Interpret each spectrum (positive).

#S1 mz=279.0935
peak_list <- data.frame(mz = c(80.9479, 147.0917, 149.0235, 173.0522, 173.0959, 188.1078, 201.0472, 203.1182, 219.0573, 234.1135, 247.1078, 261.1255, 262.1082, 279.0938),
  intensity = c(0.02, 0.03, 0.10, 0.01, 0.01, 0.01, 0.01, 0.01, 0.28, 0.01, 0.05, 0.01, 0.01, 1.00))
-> Best ion formula, uncertain: C18H16OP+. A better scan would help confirm this. tR 3.4 min.

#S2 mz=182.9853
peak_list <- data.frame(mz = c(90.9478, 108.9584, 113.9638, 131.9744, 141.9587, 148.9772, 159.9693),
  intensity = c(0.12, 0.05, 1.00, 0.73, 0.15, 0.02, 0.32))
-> Likely inorganic or metal-containing ion. tR 0.6 min.

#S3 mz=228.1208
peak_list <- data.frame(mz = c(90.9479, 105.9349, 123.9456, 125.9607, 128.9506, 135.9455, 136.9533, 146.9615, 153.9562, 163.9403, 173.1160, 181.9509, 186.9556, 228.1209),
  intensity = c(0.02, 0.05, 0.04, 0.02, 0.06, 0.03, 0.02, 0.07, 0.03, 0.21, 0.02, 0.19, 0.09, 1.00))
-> Likely inorganic or metal-containing ion. tR 1.7 min.

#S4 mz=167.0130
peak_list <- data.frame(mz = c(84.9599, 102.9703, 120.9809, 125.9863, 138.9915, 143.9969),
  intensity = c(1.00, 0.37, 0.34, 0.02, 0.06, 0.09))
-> Likely inorganic or metal-containing ion. tR 3.1 min.

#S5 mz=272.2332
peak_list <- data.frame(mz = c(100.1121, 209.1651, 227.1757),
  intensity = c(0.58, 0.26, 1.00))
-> Candidate ion formulas, none certain: C14H30N3O2+ (100% of fragment height). If right, neutral C14H29N3O2, [M+H]+. Assuming C14H30N3O2+: main product ions: 227.1757 C12H23N2O2+, 209.1651 C12H21N2O+, 100.1121 C6H14N+. Mass differences fit C2H7N to 227.1757. tR 3.0 min.

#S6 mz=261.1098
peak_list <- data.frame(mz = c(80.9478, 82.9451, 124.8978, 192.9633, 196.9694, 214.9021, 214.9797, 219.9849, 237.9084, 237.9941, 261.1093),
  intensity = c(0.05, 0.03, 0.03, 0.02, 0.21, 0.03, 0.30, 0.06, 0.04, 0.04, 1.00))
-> Best ion formula, uncertain: C13H18NaO4+. Another ion of the same compound would help confirm this. tR 0.6 min.

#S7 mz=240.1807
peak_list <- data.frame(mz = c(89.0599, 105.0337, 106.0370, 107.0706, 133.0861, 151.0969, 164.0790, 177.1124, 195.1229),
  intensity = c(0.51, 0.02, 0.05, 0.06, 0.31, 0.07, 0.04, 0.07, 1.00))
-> [M+NH4]+ of C10H22O5, probably 3,6,9,12-Tetraoxatetradecan-1-ol, CCOCCOCCOCCOCCO. Likely class: Organooxygen compounds. tR 1.7 min.
Peak formulas, by exact mass: 89.0599 C4H9O2+; 107.0706 C4H11O3+ (piece *OCCOCCO); 151.0969 C6H15O4+ (piece *OCCOCCOCCO); 177.1124 C8H17O4+ loss of C2H9NO; 195.1229 C8H19O5+ loss of C2H7N
Structure candidates for C10H22O5 [M+NH4]+, most likely first: 3,6,9,12-Tetraoxatetradecan-1-ol, CCOCCOCCOCCOCCO: 72%; none of these: 28%

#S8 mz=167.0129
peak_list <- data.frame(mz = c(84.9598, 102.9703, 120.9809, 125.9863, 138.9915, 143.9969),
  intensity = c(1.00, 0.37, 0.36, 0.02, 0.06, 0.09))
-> Likely inorganic or metal-containing ion. tR 2.8 min.

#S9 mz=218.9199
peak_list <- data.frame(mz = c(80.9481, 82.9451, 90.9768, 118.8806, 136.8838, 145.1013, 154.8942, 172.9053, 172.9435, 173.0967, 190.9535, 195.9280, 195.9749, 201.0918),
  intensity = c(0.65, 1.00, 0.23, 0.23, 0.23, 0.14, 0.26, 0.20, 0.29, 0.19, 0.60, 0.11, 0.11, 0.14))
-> Likely inorganic or metal-containing ion. A better scan would help confirm this. tR 0.6 min.

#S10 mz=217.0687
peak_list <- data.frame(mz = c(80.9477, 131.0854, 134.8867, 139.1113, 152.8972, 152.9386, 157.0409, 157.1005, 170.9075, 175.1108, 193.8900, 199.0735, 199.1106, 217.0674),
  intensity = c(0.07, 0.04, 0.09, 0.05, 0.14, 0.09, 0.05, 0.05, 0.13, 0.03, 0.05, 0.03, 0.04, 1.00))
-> Best ion formula, uncertain: C7H14NaO6+. A better scan would help confirm this. tR 0.7 min.

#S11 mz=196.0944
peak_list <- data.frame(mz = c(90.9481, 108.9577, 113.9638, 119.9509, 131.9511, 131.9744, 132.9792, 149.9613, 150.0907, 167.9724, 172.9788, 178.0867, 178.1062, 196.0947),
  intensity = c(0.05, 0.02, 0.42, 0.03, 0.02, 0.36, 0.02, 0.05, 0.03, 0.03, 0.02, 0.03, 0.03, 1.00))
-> Likely inorganic or metal-containing ion. tR 3.1 min.

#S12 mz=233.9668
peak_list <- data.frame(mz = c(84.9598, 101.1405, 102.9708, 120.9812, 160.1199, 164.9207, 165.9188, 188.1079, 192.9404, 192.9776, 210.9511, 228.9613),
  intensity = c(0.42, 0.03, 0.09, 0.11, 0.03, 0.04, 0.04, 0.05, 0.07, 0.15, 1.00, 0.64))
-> Likely inorganic or metal-containing ion. tR 0.6 min.

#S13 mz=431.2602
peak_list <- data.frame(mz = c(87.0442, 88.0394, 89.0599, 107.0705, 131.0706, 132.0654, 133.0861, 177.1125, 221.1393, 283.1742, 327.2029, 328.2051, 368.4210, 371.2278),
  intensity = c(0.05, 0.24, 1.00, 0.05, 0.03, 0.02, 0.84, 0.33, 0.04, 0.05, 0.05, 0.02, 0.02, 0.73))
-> Likely formula C17H35NO10 ([M+NH4]+, ion C17H39N2O10+). tR 3.9 min.
Peak formulas, by exact mass: 87.0442 C4H7O2+; 88.0394 C3H6NO2+; 89.0599 C4H9O2+; 107.0705 C4H11O3+; 133.0861 C6H13O3+; 177.1125 C8H17O4+; 221.1393 C10H21O5+; 371.2278 C16H35O9+ loss of CH4N2O
Structure candidates for C17H35NO10 [M+NH4]+, most likely first: NC(=O)OCCOCCOCCOCCOCCOCCOCCOCCO (in silico): 22%; none of these: 78%

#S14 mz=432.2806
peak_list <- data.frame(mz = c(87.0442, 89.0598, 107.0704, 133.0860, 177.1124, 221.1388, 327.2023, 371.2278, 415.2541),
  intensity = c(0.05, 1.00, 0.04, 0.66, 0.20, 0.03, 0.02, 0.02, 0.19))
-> [M+NH4]+ of C18H38O10, probably Nonaethylene glycol, OCCOCCOCCOCCOCCOCCOCCOCCOCCO. Likely class: Organooxygen compounds. tR 3.9 min.
Peak formulas, by exact mass: 87.0442 C4H7O2+; 89.0598 C4H9O2+ (piece *CCOCCO); 133.0860 C6H13O3+ (piece *CCOCCOCCO); 177.1124 C8H17O4+ (piece *CCOCCOCCOCCO); 415.2541 C18H39O10+ loss of NH3
Structure candidates for C18H38O10 [M+NH4]+, most likely first: Nonaethylene glycol, OCCOCCOCCOCCOCCOCCOCCOCCOCCO: 88%; none of these: 12%

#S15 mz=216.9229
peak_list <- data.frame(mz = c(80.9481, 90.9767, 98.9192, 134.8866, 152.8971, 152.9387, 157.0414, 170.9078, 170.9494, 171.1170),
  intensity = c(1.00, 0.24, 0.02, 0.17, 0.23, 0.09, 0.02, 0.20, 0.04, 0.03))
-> Likely inorganic or metal-containing ion. A better scan would help confirm this. tR 0.6 min.

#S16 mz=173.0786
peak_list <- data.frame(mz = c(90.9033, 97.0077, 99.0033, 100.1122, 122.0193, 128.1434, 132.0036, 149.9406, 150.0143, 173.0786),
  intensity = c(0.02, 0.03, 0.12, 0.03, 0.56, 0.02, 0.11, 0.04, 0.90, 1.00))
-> Best ion formula, uncertain: C6H14NaO4+. A better scan would help confirm this. Much of the strong signal is not assigned to this ion. tR 1.0 min.

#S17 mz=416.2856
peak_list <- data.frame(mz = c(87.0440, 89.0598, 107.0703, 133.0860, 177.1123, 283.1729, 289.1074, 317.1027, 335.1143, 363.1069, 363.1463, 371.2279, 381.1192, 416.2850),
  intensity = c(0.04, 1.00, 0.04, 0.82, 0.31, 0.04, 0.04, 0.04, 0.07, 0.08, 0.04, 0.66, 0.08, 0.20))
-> Likely formula C18H38O9 ([M+NH4]+, ion C18H42NO9+). Likely class: Organooxygen compounds. tR 3.6 min.
Peak formulas, by exact mass: 87.0440 C4H7O2+; 89.0598 C4H9O2+; 133.0860 C6H13O3+; 177.1123 C8H17O4+; 371.2279 C16H35O9+ loss of C2H7N; 416.2850 C18H42NO9+ precursor
Structure candidates for C18H38O9 [M+NH4]+, most likely first: 3,6,9,12,15,18,21,24-octaoxahexacosan-1-ol, CCOCCOCCOCCOCCOCCOCCOCCOCCO: 41%; none of these: 59%

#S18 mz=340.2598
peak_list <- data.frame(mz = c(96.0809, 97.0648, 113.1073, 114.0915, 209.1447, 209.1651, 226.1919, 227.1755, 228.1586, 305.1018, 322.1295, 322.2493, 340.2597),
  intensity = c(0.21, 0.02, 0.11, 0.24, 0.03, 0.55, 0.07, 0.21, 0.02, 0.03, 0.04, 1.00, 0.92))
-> [M+H]+ of C18H33N3O3, probably O=C1CCCCCNC(=O)CCCCCNC(=O)CCCCCN1. tR 3.8 min.
Peak formulas, by exact mass: 96.0809 C6H10N+; 113.1073 C6H13N2+; 114.0915 C6H12NO+; 209.1651 C12H21N2O+; 226.1919 C12H24N3O+; 227.1755 C12H23N2O2+; 322.2493 C18H32N3O2+ loss of H2O; 340.2597 C18H34N3O3+ precursor
Structure candidates for C18H33N3O3 [M+H]+, most likely first: O=C1CCCCCNC(=O)CCCCCNC(=O)CCCCCN1: 74%; none of these: 26%

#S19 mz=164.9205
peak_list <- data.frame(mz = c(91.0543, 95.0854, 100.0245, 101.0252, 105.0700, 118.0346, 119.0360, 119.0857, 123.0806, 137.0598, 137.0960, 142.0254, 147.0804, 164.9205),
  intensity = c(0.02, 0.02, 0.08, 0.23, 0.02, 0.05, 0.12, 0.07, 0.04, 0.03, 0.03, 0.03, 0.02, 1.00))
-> Unknown. tR 0.6 min.

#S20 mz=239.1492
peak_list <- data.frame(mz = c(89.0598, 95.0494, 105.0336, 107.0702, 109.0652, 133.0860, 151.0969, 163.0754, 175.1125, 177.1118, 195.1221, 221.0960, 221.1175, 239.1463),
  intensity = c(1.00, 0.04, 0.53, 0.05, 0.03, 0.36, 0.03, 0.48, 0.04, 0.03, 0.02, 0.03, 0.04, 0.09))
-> [M+H]+ of C10H22O6; best candidate, uncertain: pentaethylene glycol, OCCOCCOCCOCCOCCO. Likely class: Organooxygen compounds. tR 2.5 min.
Peak formulas, by exact mass: 89.0598 C4H9O2+; 105.0336 C7H5O+; 107.0702 C4H11O3+; 133.0860 C6H13O3+
Structure candidates for C10H22O6 [M+H]+, most likely first: pentaethylene glycol, OCCOCCOCCOCCOCCO: 63%; none of these: 37%

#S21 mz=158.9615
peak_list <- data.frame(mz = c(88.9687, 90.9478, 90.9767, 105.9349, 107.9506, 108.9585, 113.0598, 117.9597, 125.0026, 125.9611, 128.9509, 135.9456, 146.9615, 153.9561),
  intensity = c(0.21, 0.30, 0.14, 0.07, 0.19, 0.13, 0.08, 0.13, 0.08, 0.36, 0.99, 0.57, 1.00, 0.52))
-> Likely inorganic or metal-containing ion. tR 0.5 min.

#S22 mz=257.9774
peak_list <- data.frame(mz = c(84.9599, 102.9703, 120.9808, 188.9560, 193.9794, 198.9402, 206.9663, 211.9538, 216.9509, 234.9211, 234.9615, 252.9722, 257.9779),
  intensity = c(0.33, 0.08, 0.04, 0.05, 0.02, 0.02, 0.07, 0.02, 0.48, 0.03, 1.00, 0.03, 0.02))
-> Likely inorganic or metal-containing ion. tR 0.6 min.

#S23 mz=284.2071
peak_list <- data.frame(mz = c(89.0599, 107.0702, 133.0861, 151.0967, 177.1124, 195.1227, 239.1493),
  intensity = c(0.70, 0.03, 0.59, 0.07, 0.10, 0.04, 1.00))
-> [M+NH4]+ of C12H26O6; best candidate, uncertain: 3,6,9,12,15-Pentaoxaheptadecan-1-ol, CCOCCOCCOCCOCCOCCO. Likely class: Organooxygen compounds. tR 2.4 min.
Peak formulas, by exact mass: 89.0599 C4H9O2+; 133.0861 C6H13O3+; 151.0967 C6H15O4+; 195.1227 C8H19O5+ loss of C4H11NO; 239.1493 C10H23O6+ loss of C2H7N
Structure candidates for C12H26O6 [M+NH4]+, most likely first: 3,6,9,12,15-Pentaoxaheptadecan-1-ol, CCOCCOCCOCCOCCOCCO: 55%; none of these: 45%

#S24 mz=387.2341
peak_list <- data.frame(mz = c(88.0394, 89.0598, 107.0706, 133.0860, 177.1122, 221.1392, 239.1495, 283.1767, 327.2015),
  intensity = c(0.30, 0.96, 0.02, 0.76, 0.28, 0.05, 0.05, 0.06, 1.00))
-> Likely formula C15H31NO9 ([M+NH4]+, ion C15H35N2O9+). tR 3.6 min.
Peak formulas, by exact mass: 88.0394 C3H6NO2+; 89.0598 C4H9O2+; 133.0860 C6H13O3+; 177.1122 C8H17O4+; 221.1392 C10H21O5+; 239.1495 C10H23O6+; 327.2015 C14H31O8+ loss of CH4N2O
Structure candidates for C15H31NO9 [M+NH4]+, most likely first: NC(=O)OCCOCCOCCOCCOCCOCCOCCO (in silico): 20%; none of these: 80%

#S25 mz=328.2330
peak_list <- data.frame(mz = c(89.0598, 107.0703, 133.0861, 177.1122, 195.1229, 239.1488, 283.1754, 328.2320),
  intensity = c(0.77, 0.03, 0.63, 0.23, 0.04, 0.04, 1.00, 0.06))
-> [M+NH4]+ of C14H30O7; best candidate, uncertain: CCOCCOCCOCCOCCOCCOCCO. Likely class: Organooxygen compounds. tR 3.0 min.
Peak formulas, by exact mass: 89.0598 C4H9O2+; 133.0861 C6H13O3+; 177.1122 C8H17O4+; 239.1488 C10H23O6+ loss of C4H11NO; 283.1754 C12H27O7+ loss of C2H7N; 328.2320 C14H34NO7+ precursor
Structure candidates for C14H30O7 [M+NH4]+, most likely first: CCOCCOCCOCCOCCOCCOCCO: 63%; none of these: 37%

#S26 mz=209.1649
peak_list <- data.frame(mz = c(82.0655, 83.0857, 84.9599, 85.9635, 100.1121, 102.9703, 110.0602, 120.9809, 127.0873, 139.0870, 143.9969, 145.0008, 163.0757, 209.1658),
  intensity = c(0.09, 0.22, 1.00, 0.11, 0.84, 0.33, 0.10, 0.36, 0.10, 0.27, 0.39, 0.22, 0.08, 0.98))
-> Composition C12H21N2O+; not identified further. tR 2.9 min.

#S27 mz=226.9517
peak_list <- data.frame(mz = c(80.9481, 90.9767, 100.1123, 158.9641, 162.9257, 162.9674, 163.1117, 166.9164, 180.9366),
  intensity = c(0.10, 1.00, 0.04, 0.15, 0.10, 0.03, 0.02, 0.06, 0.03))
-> Likely inorganic or metal-containing ion. tR 0.6 min.

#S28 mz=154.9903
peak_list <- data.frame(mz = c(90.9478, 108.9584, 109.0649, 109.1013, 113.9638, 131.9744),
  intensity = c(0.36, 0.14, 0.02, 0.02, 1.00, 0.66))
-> Reads as iron adduct ion (FeC4H7N2O+). tR 0.5 min.

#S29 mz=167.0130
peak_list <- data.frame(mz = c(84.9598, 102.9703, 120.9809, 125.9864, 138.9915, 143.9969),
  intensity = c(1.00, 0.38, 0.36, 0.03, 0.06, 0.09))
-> Likely inorganic or metal-containing ion. tR 0.8 min.

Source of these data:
Source given for the study: environmental samples
Mass spectrometer: Q Exactive
Study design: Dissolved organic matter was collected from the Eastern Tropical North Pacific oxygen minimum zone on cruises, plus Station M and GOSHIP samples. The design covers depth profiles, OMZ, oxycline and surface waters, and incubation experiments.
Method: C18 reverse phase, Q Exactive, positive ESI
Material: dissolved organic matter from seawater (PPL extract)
Extract: solid phase extraction (PPL), methanol
Data set: Lab ETNP 2017 and 2018
